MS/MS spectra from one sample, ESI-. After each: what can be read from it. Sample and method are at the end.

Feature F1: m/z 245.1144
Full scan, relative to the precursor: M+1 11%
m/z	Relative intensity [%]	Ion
98.0245	100.0	C4H4NO2-
59.0136	96.2	C2H3O2-
78.9587	81.6
128.0348	80.3	C5H6NO3-
102.0554	56.3	C4H8NO2-
96.9690	56.2
146.0452	49.1	C5H8NO4-
100.9331	44.6
166.9828	31.5
147.0486	25.1
116.9279	23.2
245.1136	19.2	C10H17N2O5- (precursor)
193.7691	17.3
116.0710	15.3	C5H10NO2-
100.9568	15.2
62.0463	15.0
129.0378	14.9
62.0173	14.5
What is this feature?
Tentatively Val-Glu, CC(C)C(N)C(=O)NC(CCC(=O)O)C(=O)O or a related isomer (C10H18N2O5, [M-H]-). Observed at 6.2 min. CE 35.

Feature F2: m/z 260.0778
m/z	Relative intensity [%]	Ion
128.0348	100.0	C5H6NO3-
98.0241	78.6	C4H4NO2-
113.0351	73.2
160.0609	65.0	C6H10NO4-
149.9847	34.4
142.0503	34.0	C6H8NO3-
171.0059	31.9
102.0555	31.1	C4H8NO2-
116.0708	31.1	C5H10NO2-
131.0457	27.6
146.0455	25.7	C5H8NO4-
128.9528	25.1
60.0450	22.6	C2H6NO-
149.9754	22.3
Annotation?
Ion formula probably C10H14NO7-. The spectrum may be mixed. Observed at 6.2 min. CE 35.
Possible structures for C10H15NO7 [M-H]- (probability): 2-[(4-methoxy-4-oxobutanoyl)amino]pentanedioic acid, COC(=O)CCC(=O)NC(CCC(=O)O)C(=O)O (12%); 2-(3-carboxypropanoylamino)hexanedioic acid, O=C(O)CCCC(NC(=O)CCC(=O)O)C(=O)O (8%); CC(CC(=O)O)C(=O)NC(CCC(=O)O)C(=O)O (6%); 2-(4-carboxybutanoylamino)pentanedioic acid, O=C(O)CCCC(=O)NC(CCC(=O)O)C(=O)O (in silico) (4%); not listed (70%)

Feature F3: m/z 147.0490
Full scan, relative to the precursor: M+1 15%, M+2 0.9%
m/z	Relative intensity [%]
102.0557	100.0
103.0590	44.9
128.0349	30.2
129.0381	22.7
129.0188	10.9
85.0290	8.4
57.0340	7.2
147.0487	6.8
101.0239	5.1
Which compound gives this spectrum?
C5H8NO4-; most likely C5H9NO4 as [M-H]-. No structure assigned. The selected precursor is its M+1 isotope peak. Observed at 6.2 min. CE 35.

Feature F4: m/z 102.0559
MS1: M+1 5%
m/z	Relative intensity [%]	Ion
59.0134	100.0	C2H3O2-
102.0556	49.5	C4H8NO2- (precursor)
65.9274	27.6
59.0694	23.4
Identity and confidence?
C4H8NO2-; most likely C4H9NO2 as [M-H]-. No structure assigned. This scan alone may not settle the call. Observed at 6.2 min. CE 35.

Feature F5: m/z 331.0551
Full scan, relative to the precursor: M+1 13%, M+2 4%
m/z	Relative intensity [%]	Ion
146.0455	100.0	C5H8NO4-
96.9596	64.8
78.9585	60.0	O3P-
128.0348	59.1	C5H6NO3-
102.0555	33.1	C4H8NO2-
96.9692	23.0	H2O4P-
314.3373	18.7
300.2823	18.2
What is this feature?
Ion formula probably C8H16N2O10P-. Another ion of the same compound would help confirm this. Observed at 6.2 min. CE 35.

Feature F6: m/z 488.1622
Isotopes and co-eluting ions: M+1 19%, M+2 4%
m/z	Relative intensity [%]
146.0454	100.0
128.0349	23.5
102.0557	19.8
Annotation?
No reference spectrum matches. Formula: undetermined. Observed at 6.2 min. CE 35.

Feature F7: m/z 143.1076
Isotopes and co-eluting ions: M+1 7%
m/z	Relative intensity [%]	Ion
59.0135	100.0	C2H3O2-
143.1073	28.0	C8H15O2- (precursor)
What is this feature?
C8H15O2-; most likely C8H16O2 as [M-H]-. No structure assigned. Observed at 6.2 min. CE 35.
Possible structures for C8H16O2 [M-H]- (probability): Hexyl acetate, CCCCCCOC(C)=O (25%); not listed (75%)

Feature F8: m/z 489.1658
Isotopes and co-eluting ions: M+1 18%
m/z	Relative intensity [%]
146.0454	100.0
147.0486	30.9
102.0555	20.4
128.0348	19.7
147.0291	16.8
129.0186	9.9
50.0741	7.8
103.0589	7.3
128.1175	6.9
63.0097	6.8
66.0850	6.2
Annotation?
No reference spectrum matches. Formula: undetermined. Observed at 6.2 min. CE 35.

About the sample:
Source: Vibrio cholerae
Acquired on: Thermo Fusion Orbitrap
Study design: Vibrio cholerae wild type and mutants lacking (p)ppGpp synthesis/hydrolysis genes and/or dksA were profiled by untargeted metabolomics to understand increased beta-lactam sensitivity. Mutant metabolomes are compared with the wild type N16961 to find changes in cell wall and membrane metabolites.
Sample: material: bacterial cells; strain: N16961 background; method: hilic neg; sample source: Bacterial origin; factor: mutanat
Project: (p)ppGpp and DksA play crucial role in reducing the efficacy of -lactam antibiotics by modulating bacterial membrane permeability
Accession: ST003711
